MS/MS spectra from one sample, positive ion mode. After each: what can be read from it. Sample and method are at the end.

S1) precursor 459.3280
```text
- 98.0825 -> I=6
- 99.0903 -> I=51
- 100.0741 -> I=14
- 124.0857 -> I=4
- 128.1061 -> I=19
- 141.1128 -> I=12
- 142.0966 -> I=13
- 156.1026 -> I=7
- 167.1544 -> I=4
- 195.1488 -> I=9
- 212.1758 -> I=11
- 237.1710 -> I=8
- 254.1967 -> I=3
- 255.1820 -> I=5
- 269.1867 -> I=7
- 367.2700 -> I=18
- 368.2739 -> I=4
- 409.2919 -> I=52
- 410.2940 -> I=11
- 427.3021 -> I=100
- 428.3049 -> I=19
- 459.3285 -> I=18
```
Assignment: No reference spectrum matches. Formula candidates: C26H43N4O3+ (score 0.16, explains 100%). Losses from the precursor: CH4O to 427.3021. Low-mass fragments fit 156.1026 C8H14NO2+, 99.0903 C5H11N2+. RT 298 s.

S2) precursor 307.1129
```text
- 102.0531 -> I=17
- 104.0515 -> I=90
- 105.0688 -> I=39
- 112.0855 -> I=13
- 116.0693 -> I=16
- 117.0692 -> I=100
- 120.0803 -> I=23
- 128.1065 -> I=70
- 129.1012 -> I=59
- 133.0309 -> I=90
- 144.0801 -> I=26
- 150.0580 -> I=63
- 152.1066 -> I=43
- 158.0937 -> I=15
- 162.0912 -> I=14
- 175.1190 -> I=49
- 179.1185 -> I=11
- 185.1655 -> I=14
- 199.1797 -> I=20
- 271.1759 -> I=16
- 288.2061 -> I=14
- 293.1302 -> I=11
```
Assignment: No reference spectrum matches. Formula candidates: C12H23N2O3S2+ (score 0.14, explains 93%). Low-mass fragments fit 116.0693 C5H10NO2+, 102.0531 C4H8NO2+. RT 302 s.

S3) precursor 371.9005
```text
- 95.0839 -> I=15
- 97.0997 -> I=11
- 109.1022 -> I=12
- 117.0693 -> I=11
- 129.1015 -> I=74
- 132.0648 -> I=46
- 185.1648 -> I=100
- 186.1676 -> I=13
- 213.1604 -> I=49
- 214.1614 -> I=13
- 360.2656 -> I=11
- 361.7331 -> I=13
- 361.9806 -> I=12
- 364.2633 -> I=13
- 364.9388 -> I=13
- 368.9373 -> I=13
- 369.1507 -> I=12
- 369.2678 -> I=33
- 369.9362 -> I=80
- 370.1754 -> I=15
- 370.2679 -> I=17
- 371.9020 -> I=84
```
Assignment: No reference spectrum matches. Formula: undetermined. Low-mass fragments fit 109.1022 C8H13+, 97.0997 C7H13+. RT 304 s.

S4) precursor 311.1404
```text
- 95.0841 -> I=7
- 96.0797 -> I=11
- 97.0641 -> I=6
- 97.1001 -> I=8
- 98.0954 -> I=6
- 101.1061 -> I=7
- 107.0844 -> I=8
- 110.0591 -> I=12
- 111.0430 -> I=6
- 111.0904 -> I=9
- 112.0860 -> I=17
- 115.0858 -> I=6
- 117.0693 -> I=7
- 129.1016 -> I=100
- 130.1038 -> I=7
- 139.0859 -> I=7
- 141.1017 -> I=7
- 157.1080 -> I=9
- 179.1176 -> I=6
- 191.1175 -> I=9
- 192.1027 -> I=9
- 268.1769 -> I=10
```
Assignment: C15H23N2O3S+; most likely C15H22N2O3S as [M+H]+. No structure assigned. Class: Carboxylic acids and derivatives. A better scan would help confirm this. (p = 0.81). RT 306 s.
Annotated peaks: 95.0841: C7H11+; 96.0797: C6H10N+; 97.0641: C6H9O+; 97.1001: C7H13+; 98.0954: C6H12N+; 101.1061: C5H13N2+; 107.0844: C8H11+; 110.0591: C6H8NO+; 111.0430: C6H7O2+; 111.0904: C6H11N2+; 115.0858: C5H11N2O+; 117.0693: C9H9+; 139.0859: C7H11N2O+; 141.1017: C7H13N2O+; 179.1176: C10H15N2O+

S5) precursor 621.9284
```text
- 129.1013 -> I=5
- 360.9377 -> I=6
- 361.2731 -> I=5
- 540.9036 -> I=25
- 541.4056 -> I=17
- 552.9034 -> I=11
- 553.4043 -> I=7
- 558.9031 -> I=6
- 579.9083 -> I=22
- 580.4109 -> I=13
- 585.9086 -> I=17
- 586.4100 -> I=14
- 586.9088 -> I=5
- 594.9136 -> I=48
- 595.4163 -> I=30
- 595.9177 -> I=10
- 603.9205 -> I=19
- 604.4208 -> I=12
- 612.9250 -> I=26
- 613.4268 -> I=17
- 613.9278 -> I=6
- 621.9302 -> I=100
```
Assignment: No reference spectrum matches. Formula: undetermined. Losses from the precursor: H2O to 603.9205, HCN to 594.9136, 2 H2O to 585.9086. RT 310 s.

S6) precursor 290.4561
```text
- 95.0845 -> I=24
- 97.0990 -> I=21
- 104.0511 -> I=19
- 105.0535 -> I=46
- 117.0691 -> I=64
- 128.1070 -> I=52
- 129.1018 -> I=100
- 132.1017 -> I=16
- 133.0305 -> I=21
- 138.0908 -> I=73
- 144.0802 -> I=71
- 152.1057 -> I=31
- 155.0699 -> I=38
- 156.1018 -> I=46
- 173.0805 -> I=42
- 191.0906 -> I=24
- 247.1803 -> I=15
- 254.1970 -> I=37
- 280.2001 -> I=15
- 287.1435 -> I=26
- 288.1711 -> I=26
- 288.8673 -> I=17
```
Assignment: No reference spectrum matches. Formula: undetermined. RT 312 s.

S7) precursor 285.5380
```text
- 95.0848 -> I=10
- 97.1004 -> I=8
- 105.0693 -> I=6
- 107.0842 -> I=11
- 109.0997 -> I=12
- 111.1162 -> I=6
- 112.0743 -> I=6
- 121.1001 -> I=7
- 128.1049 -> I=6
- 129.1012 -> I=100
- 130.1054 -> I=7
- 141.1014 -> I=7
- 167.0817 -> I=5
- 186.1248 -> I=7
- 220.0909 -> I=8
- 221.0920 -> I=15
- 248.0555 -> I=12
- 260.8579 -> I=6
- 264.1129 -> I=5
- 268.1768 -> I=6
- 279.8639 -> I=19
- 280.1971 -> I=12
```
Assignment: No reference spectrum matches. Formula: undetermined. RT 320 s.

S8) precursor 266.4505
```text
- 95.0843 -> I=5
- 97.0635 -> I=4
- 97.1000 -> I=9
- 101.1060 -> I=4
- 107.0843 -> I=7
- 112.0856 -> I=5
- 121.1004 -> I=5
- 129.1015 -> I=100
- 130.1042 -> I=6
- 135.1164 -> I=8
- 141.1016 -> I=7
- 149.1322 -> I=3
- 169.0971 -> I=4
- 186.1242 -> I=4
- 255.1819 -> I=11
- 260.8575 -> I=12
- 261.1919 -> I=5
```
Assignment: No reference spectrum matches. Formula: undetermined. RT 323 s.

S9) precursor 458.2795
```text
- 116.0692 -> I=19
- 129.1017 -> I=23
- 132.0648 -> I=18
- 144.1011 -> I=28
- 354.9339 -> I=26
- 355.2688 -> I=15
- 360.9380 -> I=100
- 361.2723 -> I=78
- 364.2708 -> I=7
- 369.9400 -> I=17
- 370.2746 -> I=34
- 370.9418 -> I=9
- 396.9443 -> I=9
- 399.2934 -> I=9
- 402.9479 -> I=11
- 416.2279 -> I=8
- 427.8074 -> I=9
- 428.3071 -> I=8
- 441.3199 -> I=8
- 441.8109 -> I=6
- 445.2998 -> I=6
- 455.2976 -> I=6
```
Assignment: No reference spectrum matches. Formula: undetermined. Low-mass fragments fit 116.0692 C5H10NO2+. RT 323 s.

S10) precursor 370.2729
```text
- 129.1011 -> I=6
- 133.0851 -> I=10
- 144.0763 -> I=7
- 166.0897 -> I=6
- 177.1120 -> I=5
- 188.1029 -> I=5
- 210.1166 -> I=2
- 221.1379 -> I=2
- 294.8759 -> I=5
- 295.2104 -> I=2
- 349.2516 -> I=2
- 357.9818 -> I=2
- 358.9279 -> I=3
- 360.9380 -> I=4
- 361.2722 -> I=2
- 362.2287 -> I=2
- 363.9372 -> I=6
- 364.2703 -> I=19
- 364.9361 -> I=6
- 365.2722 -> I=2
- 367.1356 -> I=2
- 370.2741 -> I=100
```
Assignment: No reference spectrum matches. Formula: undetermined. RT 324 s.

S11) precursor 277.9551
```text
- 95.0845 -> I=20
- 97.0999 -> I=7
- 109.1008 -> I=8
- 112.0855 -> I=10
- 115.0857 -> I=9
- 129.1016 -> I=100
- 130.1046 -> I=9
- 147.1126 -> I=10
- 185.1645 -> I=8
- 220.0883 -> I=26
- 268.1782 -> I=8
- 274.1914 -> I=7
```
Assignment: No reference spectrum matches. Formula: undetermined. RT 326 s.

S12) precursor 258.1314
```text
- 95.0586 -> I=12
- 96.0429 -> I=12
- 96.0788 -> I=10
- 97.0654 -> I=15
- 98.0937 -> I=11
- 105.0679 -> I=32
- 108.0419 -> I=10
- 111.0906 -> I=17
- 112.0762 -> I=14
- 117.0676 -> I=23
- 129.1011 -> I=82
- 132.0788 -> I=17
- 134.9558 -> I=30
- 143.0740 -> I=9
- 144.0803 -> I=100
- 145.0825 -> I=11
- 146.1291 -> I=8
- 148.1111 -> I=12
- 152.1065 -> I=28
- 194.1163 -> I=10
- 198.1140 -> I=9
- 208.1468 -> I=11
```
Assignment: The ion is C12H20NO5+. A better scan would help confirm this. (p = 0.93). RT 328 s.
Annotated peaks: 96.0429: C5H6NO+; 96.0788: C6H10N+; 97.0654: C6H9O+; 105.0679: C8H9+; 108.0419: C6H6NO+; 112.0762: C6H10NO+; 117.0676: C9H9+; 132.0788: C9H10N+; 148.1111: C10H14N+; 152.1065: C9H14NO+; 194.1163: C11H16NO2+ loss of CH2O2 + H2O

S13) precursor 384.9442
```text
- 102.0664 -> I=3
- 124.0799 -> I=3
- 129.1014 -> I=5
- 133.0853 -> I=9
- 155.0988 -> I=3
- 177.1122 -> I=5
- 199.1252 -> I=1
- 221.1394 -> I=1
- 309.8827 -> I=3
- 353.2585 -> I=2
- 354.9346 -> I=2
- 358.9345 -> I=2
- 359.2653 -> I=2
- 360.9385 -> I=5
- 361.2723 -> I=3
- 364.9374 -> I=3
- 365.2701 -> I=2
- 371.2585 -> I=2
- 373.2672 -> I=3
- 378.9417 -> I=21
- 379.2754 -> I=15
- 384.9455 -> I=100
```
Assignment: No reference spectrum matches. Formula: undetermined. Losses from the precursor: HF to 364.9374. RT 329 s.

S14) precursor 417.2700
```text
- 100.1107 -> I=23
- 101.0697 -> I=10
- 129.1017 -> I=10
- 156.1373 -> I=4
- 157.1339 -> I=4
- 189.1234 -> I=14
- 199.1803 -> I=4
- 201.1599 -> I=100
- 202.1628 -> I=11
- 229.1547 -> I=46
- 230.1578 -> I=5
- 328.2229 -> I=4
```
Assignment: C19H37N4O6+; most likely C19H36N4O6 as [M+H]+. No structure assigned. Class: Carboxylic acids and derivatives. (p = 0.84). RT 330 s.
Annotated peaks: 100.1107: C6H14N+; 101.0697: C4H9N2O+; 189.1234: C8H17N2O3+; 199.1803: C11H23N2O+

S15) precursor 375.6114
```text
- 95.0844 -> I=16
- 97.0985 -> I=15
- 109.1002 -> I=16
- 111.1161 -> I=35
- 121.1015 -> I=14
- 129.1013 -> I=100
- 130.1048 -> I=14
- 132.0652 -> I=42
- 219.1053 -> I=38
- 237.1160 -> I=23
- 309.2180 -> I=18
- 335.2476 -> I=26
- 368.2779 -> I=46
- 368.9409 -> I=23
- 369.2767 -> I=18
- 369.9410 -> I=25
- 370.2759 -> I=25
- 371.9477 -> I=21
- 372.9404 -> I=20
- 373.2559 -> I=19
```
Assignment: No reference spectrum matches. Formula: undetermined. Low-mass fragments fit 121.1015 C9H13+, 111.1161 C8H15+, 97.0985 C7H13+. RT 333 s.

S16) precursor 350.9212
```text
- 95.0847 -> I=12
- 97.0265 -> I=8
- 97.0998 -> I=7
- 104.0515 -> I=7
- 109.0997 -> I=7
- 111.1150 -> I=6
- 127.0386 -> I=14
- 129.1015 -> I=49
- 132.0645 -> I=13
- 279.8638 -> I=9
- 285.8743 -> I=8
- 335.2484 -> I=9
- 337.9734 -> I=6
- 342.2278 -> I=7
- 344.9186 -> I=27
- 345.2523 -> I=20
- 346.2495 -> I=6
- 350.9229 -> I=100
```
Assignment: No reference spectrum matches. Formula: undetermined. Low-mass fragments fit 111.1150 C8H15+, 97.0998 C7H13+. RT 335 s.

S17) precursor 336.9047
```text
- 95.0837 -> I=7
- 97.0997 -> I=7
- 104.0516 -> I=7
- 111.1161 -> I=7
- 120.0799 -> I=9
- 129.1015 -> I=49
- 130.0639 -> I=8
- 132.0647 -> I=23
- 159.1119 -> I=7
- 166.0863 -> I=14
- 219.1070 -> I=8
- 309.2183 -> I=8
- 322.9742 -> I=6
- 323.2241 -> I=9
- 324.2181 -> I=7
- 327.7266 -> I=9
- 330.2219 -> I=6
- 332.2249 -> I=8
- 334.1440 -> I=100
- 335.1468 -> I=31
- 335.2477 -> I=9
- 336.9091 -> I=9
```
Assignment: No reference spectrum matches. Formula: undetermined. Low-mass fragments fit 111.1161 C8H15+, 97.0997 C7H13+. RT 338 s.

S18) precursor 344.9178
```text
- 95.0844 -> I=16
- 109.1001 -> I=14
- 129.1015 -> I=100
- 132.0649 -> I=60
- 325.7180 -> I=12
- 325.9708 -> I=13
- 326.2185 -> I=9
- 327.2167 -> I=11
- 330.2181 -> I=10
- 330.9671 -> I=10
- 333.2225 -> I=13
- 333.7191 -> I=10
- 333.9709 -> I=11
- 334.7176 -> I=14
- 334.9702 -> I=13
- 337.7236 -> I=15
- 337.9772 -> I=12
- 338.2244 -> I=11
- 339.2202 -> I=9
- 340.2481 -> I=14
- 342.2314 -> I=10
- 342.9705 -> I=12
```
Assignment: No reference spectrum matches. Formula: undetermined. RT 339 s.

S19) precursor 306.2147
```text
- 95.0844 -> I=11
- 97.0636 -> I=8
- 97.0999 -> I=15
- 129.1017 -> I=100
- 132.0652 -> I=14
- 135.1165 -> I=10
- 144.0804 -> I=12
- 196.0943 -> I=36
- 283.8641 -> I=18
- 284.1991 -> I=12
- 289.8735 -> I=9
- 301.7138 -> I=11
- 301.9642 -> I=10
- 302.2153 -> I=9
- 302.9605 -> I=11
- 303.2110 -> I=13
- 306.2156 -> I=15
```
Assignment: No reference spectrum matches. Formula: undetermined. Low-mass fragments fit 135.1165 C10H15+, 97.0999 C7H13+. RT 343 s.

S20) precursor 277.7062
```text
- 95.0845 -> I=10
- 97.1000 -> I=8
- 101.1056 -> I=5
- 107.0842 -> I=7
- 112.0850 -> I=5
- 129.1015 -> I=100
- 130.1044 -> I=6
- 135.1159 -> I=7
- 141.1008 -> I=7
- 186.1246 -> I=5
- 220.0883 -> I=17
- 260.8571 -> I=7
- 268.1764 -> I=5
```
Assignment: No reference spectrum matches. Formula: undetermined. RT 349 s.

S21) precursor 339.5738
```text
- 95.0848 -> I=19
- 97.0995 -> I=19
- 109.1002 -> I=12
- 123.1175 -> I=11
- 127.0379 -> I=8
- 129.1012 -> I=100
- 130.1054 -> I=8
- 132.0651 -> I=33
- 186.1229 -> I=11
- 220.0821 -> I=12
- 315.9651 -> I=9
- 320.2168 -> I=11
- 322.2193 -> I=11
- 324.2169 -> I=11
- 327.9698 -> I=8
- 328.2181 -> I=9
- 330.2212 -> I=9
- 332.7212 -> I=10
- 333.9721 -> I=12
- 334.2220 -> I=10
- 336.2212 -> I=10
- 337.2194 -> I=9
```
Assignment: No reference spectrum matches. Formula: undetermined. Low-mass fragments fit 123.1175 C9H15+, 97.0995 C7H13+. RT 360 s.

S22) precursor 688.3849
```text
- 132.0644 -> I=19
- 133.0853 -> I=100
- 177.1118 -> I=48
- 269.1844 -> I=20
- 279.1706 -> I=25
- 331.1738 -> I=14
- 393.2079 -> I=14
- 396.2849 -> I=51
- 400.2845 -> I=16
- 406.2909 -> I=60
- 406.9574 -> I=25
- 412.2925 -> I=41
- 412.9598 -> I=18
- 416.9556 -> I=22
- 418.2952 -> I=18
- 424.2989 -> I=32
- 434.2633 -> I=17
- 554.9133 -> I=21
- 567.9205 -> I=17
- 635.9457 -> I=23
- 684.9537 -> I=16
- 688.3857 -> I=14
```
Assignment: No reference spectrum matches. Formula candidates: C34H58NO13+ (score 0.10, explains 66%). RT 360 s.

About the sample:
Sample origin: Photorhabdus or Xenorhabdus
Mass spectrometer: impact
Study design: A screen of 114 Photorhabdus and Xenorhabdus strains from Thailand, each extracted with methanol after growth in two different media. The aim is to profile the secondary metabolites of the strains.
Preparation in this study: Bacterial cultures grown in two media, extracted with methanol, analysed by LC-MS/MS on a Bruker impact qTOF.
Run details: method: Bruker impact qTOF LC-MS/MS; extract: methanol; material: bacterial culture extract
Title: PhotoXeno Thai screen
Keywords: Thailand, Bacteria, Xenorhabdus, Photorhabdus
